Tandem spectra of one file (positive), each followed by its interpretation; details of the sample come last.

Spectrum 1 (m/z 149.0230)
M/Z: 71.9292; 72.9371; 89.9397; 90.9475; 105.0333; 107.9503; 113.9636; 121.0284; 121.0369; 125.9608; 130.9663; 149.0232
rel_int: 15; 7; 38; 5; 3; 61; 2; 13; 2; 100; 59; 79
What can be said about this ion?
Reads as inorganic or metal-containing ion. RT 18.6 min.

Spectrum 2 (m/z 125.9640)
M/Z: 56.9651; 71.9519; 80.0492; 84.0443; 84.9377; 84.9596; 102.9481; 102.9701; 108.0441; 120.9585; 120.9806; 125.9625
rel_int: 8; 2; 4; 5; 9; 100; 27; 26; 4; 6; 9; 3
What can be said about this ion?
Reads as inorganic or metal-containing ion. RT 18.6 min.

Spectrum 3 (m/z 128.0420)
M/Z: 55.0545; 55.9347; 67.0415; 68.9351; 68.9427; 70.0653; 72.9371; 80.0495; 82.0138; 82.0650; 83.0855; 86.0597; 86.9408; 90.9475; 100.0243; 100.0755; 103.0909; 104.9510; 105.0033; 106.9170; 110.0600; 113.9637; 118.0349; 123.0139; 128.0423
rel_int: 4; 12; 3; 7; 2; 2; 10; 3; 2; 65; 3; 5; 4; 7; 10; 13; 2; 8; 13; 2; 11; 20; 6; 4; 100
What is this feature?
Best ion formula, uncertain: C6H7O3+. The selected precursor is its M+1 isotope peak. RT 18.6 min.

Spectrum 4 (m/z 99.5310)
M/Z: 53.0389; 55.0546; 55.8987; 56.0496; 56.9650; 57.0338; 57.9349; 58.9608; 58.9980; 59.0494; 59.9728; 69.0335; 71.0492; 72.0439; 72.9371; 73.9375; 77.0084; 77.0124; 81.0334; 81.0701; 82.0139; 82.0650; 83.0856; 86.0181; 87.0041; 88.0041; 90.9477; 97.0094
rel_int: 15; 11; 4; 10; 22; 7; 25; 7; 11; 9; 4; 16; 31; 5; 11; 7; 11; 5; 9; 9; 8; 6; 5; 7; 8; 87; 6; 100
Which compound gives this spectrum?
Not annotated. RT 18.6 min.

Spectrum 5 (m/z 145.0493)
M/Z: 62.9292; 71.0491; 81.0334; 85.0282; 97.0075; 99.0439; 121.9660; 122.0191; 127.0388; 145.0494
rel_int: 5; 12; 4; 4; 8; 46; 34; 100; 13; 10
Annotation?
Ion formula C6H9O4+; adduct and structure open. Much of the strong signal is not assigned to this ion. RT 18.6 min.

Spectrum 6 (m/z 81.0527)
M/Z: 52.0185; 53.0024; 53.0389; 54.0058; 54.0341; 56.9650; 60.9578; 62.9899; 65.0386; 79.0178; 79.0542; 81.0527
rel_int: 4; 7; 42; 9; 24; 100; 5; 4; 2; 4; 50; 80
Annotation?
No annotation. RT 18.6 min.

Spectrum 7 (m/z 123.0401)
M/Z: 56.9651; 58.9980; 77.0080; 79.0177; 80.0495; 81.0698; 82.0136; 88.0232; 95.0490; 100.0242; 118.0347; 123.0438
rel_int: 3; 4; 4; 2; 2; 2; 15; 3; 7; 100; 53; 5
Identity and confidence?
Likely magnesium adduct ion: MgC4H7N2O+. RT 18.6 min.

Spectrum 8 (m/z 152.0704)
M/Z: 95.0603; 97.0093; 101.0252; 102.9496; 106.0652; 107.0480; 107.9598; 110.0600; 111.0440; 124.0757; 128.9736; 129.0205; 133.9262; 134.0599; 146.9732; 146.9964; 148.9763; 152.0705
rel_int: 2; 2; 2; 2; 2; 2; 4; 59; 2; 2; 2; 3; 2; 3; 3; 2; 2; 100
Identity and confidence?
[M+H]+ of C8H9NO2, probably Acetaminophen, CC(=O)Nc1ccc(O)cc1. This scan alone may not settle the call. RT 18.6 min.
Structure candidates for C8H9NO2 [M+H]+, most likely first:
  Acetaminophen, CC(=O)Nc1ccc(O)cc1 78%
  other 22%
Fragment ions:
  110.0600 C6H8NO+
  134.0599 C8H8NO+
  152.0705 precursor

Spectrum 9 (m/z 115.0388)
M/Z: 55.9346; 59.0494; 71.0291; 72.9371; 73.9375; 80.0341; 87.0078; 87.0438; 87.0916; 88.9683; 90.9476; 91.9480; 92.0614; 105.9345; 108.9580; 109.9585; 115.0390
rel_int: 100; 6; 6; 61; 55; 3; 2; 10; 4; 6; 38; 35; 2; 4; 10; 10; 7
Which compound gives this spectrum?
Ion formula C5H7O3+; adduct and structure open. May be an in-source fragment. Much of the strong signal is not assigned to this ion. RT 18.6 min.

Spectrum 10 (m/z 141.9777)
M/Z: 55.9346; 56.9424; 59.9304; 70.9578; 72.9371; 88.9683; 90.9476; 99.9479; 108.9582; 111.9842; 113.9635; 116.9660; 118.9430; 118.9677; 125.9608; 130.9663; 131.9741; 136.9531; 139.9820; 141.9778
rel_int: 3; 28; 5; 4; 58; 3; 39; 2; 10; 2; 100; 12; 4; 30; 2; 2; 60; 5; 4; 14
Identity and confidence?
Reads as inorganic or metal-containing ion. RT 18.6 min.

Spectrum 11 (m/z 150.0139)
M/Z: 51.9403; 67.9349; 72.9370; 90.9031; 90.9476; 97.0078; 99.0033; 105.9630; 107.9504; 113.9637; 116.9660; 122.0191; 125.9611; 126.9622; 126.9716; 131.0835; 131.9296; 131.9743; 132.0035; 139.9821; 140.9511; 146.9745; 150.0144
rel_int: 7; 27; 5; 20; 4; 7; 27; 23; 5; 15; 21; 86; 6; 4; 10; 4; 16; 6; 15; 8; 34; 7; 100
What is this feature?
Reads as inorganic or metal-containing ion. RT 18.6 min.

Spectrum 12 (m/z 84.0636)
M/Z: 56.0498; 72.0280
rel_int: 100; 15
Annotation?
Likely formula C4H6N2 ([M+H]+, ion C4H7N2+). The selected precursor is its M+1 isotope peak. RT 18.6 min.

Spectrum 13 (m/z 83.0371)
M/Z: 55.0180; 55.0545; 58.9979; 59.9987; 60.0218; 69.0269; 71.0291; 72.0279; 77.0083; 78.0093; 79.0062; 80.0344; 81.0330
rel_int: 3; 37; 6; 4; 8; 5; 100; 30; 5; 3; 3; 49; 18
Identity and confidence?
Unassigned. RT 18.6 min.

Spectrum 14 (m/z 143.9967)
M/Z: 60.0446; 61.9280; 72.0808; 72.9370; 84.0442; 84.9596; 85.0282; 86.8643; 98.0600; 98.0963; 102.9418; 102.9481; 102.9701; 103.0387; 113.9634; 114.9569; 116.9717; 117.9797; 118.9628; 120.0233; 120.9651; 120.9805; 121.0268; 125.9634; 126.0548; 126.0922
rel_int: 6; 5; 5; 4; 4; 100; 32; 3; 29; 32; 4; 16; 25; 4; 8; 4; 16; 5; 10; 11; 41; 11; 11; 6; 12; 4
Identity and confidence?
Reads as inorganic or metal-containing ion. RT 18.6 min.

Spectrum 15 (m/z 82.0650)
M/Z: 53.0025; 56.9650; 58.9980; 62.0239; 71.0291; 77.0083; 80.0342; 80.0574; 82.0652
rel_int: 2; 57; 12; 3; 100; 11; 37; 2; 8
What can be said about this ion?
Ion formula C5H8N+; adduct and structure open. Another ion of the same compound would help confirm this. Much of the strong signal is not assigned to this ion. RT 18.6 min.

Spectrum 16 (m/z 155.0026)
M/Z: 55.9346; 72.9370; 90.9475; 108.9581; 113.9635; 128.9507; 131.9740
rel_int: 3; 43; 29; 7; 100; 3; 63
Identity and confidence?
Reads as inorganic or metal-containing ion. RT 18.6 min.

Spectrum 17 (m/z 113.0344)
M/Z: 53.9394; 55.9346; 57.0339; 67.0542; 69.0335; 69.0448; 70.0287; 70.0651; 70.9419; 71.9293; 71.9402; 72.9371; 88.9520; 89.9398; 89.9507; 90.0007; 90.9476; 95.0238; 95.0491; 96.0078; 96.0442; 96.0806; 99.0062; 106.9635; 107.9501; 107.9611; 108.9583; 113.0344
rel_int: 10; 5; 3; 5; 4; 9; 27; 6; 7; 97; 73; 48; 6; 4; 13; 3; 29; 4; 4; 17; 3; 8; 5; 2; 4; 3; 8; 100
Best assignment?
Likely formula C4H4N2O2 ([M+H]+, ion C4H5N2O2+). Much of the strong signal is not assigned to this ion. RT 18.6 min.

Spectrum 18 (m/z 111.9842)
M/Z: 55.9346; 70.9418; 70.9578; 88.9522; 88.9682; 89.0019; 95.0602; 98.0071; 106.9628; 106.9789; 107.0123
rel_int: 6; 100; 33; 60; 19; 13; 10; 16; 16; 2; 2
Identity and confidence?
Reads as inorganic or metal-containing ion. RT 18.6 min.

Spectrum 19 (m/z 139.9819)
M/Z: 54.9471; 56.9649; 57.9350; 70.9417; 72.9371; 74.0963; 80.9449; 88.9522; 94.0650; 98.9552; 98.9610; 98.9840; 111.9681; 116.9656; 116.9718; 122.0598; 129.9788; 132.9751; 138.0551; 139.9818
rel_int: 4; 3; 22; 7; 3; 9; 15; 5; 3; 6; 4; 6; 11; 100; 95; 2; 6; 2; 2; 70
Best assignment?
Reads as inorganic or metal-containing ion. RT 18.6 min.

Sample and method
Source: Homo sapiens
Material: vaginal fluid
Method: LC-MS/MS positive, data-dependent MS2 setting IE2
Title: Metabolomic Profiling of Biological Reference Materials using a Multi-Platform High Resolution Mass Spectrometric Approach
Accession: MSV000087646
